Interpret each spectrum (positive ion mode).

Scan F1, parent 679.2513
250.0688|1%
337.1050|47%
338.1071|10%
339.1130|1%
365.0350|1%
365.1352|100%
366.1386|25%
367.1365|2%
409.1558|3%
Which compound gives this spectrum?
Candidate ion formulas, none certain: C40H39O10+ 0.12. Retention 5.6 min.

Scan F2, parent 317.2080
95.0505|1%
105.0333|35% <C7H5O+>
106.0363|2%
149.0138|1%
149.0595|100% <C9H9O2+>
150.0622|11%
151.0643|1%
215.0252|1%
317.2033|1%
Which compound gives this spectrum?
A weak lead: FA 18:3;O, C18H30O3, [M+Na]+. This ion alone may not settle the call. Estimated probability 0.63. Retention 6.8 min.

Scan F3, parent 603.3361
93.0678|5%
97.1026|15% <C7H13+>
125.0953|21% <C8H13O+>
153.0899|9% <C9H13O2+>
171.1025|34% <C9H15O3+>
189.1111|45% <C9H17O4+>
190.1149|6%
227.1269|100% <C12H19O4+>
228.1310|13%
245.1377|7% <C12H21O5+>
261.1073|6%
293.1735|10% <C17H25O4+>
337.1065|11%
365.1352|29%
366.1445|5%
379.2121|12% <C21H31O6+>
397.2230|51% <C21H33O7+>
398.2248|12%
415.2322|68% <C21H35O8+>
416.2399|12%
549.3042|6% <C30H45O9+ (loss of 3 H2O)>
567.3104|13%
585.3252|13% <C30H49O11+ (loss of H2O)>
586.3478|5%
Identity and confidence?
Ion formula probably C30H51O12+. Retention 5.9 min.

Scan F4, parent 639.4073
323.1818|3%
337.1046|11%
357.2312|5% <C19H33O6+>
365.1380|3%
375.2449|5%
639.4081|100% <C33H60NaO10+ (precursor)>
What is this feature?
Tentatively Nonoxynol-9, CCCCCCCCCc1ccc(OCCOCCOCCOCCOCCOCCOCCOCCOCCO)cc1 (C33H60O10, [M+Na]+). Likely class: Phenol ethers. This scan alone may not settle the call. Estimated probability 0.60. Retention 7.2 min.
Ranked candidates for C33H60O10 [M+Na]+: 0.60 Nonoxynol-9, CCCCCCCCCc1ccc(OCCOCCOCCOCCOCCOCCOCCOCCOCCO)cc1; 0.04 CCC(C)CC(C)(CC)c1ccc(OCCOCCOCCOCCOCCOCCOCCOCCOCCO)cc1; 0.36 other

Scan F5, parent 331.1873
105.0335|20% <C7H5O+>
106.0362|2%
149.0256|2%
149.0596|100% <C9H9O2+>
150.0627|16%
215.0231|3%
Which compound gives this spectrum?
Tentatively 2-(2-heptoxyethoxy)ethyl benzoate, CCCCCCCOCCOCCOC(=O)c1ccccc1 (C18H28O4, [M+Na]+). Estimated probability 0.58. Retention 6.4 min.
Ranked candidates for C18H28O4 [M+Na]+: 0.58 2-(2-heptoxyethoxy)ethyl benzoate, CCCCCCCOCCOCCOC(=O)c1ccccc1; 0.42 other

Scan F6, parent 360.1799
95.0484|1%
105.0335|88% <C7H5O+>
106.0360|5%
160.9913|1%
163.0749|100% <C10H11O2+>
164.0793|10%
179.0022|3%
197.0121|5%
215.0219|7%
Annotation?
Tentatively Di(propylene glycol) dibenzoate, CC(COCC(C)OC(=O)c1ccccc1)OC(=O)c1ccccc1 (C20H22O5, [M+NH4]+). Likely class: Benzene and substituted derivatives. Estimated probability 0.63. Retention 6.8 min.
Ranked candidates for C20H22O5 [M+NH4]+: 0.63 Di(propylene glycol) dibenzoate, CC(COCC(C)OC(=O)c1ccccc1)OC(=O)c1ccccc1; 0.14 2-(2-benzoyloxypropoxy)propyl benzoate, CC(COC(=O)c1ccccc1)OCC(C)OC(=O)c1ccccc1; 0.06 2-(1-benzoyloxypropan-2-yloxy)propyl benzoate, CC(COC(=O)c1ccccc1)OC(C)COC(=O)c1ccccc1; 0.04 3-(3-benzoyloxypropoxy)propyl benzoate, O=C(OCCCOCCCOC(=O)c1ccccc1)c1ccccc1; 0.13 other

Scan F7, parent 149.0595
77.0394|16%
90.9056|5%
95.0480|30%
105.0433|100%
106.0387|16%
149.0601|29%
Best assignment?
Ion formula probably C9H9O2+. Some main peaks are unassigned, so the spectrum may be mixed. Retention 5.1 min.

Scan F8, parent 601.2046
89.0606|6% <C4H9O2+>
133.0861|5% <C6H13O3+>
143.1084|3% <C8H15O2+>
177.1113|3% <C8H17O4+>
233.0781|23% <C11H14NaO4+>
247.2439|3% <C18H31+>
261.1127|4%
265.2505|5%
283.2609|10% <C18H35O2+>
337.1076|6% <C11H22NaO10+>
365.1331|4% <C11H25O13+>
366.1360|3%
381.0963|30%
382.1029|3%
479.1707|10% <C18H32NaO13+>
480.1692|7%
601.2036|100%
Which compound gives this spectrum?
Ion formula probably C25H38NaO15+. The call may need more than this one scan. Estimated probability 0.54. Retention 7.3 min.

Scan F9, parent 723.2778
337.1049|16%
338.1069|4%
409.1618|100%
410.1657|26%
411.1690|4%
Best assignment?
Candidate ion formulas, none certain: C42H43O11+ 0.15. Retention 5.4 min.

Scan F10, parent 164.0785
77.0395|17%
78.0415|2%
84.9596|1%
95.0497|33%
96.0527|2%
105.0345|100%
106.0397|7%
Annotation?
C10H11O2+; most likely C10H10O2 as [M+H]+. No structure assigned. What was isolated is the M+1 isotope of that ion. Estimated probability 0.89. Retention 4.6 min.

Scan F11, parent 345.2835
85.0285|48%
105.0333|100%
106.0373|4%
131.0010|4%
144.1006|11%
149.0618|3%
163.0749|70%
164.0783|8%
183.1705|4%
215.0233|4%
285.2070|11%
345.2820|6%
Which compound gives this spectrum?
Ion formula probably C19H38NO4+. What was isolated is the M+1 isotope of that ion. Estimated probability 0.70. Retention 5.7 min.

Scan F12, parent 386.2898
67.0544|3% <C5H7+>
69.0708|3% <C5H9+>
81.0707|17% <C6H9+>
83.0875|10% <C6H11+>
95.0860|51% <C7H11+>
96.0884|10%
97.1027|5% <C7H13+>
105.0698|30% <C8H9+>
109.1014|41% <C8H13+>
110.1044|8%
119.0478|10% <C8H7O+>
121.0651|6% <C8H9O+>
123.1176|20% <C9H15+>
144.1026|25% <C7H14NO2+>
145.0482|5% <C6H9O4+>
149.0594|3% <C9H9O2+>
165.1643|28% <C12H21+>
166.1666|3%
183.1740|29% <C12H23O+>
184.1801|3%
189.1592|3%
197.0106|3%
215.0218|5%
327.2159|9% <C18H31O5+ (loss of C3H9N)>
386.2888|100% <C21H40NO5+ (precursor)>
Identity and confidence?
C21H40NO5+; most likely C21H39NO5 as [M+H]+. No structure assigned. Estimated probability 0.83. Retention 5.5 min.

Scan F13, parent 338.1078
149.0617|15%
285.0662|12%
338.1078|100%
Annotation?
Likely Diethylene glycol dibenzoate, O=C(OCCOCCOC(=O)c1ccccc1)c1ccccc1 (C18H18O5, [M+Na]+). What was isolated is the M+1 isotope of that ion. Estimated probability 0.71. Retention 7.0 min.

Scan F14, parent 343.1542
95.0487|3%
105.0331|100% <C7H5O+>
106.0354|4%
109.1052|4%
163.0751|75% <C10H11O2+>
164.0768|12%
197.0117|5%
215.0213|7%
245.0722|3%
247.0861|4%
Which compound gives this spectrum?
Tentatively Di(propylene glycol) dibenzoate, CC(COCC(C)OC(=O)c1ccccc1)OC(=O)c1ccccc1 (C20H22O5, [M+H]+). Likely class: Benzene and substituted derivatives. Estimated probability 0.60. Retention 4.7 min.
Ranked candidates for C20H22O5 [M+H]+: 0.60 Di(propylene glycol) dibenzoate, CC(COCC(C)OC(=O)c1ccccc1)OC(=O)c1ccccc1; 0.11 2-(2-benzoyloxypropoxy)propyl benzoate, CC(COC(=O)c1ccccc1)OCC(C)OC(=O)c1ccccc1; 0.10 3-(3-benzoyloxypropoxy)propyl benzoate, O=C(OCCCOCCCOC(=O)c1ccccc1)c1ccccc1; 0.09 2-(1-benzoyloxypropan-2-yloxy)propyl benzoate, CC(COC(=O)c1ccccc1)OC(C)COC(=O)c1ccccc1; 0.10 other

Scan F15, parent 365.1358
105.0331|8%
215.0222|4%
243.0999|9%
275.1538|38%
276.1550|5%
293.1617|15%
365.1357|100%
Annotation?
Ion formula probably C20H22NaO5+. This scan alone may not settle the call. Retention 7.0 min.

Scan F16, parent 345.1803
105.0339|100% <C7H5O+>
106.0386|10%
163.0750|94%
164.0779|21%
289.1145|13%
345.1815|11% <C15H31NaO5P+ (precursor)>
What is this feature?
C15H31NaO5P+; most likely C15H31O5P as [M+Na]+. No structure assigned. Likely class: Organic phosphonic acids and derivatives. This scan alone may not settle the call. Estimated probability 0.73. Retention 6.5 min.
Ranked candidates for C15H31O5P [M+Na]+: 0.33 butyl 3-dibutoxyphosphorylpropanoate, CCCCOC(=O)CCP(=O)(OCCCC)OCCCC; 0.05 butyl 2-dibutoxyphosphorylpropanoate, CCCCOC(=O)C(C)P(=O)(OCCCC)OCCCC; 0.62 other

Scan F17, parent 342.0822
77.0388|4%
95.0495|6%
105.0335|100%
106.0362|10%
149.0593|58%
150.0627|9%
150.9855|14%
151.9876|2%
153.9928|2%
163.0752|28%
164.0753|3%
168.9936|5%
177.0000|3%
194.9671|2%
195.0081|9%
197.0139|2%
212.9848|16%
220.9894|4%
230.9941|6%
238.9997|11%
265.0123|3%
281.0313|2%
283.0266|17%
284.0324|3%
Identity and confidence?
Reads as calcium adduct ion (CaC17H19N2OCl+). Estimated probability 0.55. Retention 6.0 min.

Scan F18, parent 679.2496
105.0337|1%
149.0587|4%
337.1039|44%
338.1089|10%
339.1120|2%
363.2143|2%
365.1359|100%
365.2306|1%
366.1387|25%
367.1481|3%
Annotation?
Candidate ion formulas, none certain: C29H43O18+ 0.11. Retention 6.0 min.

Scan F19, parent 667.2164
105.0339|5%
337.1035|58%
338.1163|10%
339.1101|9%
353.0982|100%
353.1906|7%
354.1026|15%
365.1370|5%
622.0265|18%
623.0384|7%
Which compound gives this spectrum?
Candidate ion formulas, none certain: C38H35O11+ 0.13. Retention 5.2 min.

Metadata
Instrument: maXis
This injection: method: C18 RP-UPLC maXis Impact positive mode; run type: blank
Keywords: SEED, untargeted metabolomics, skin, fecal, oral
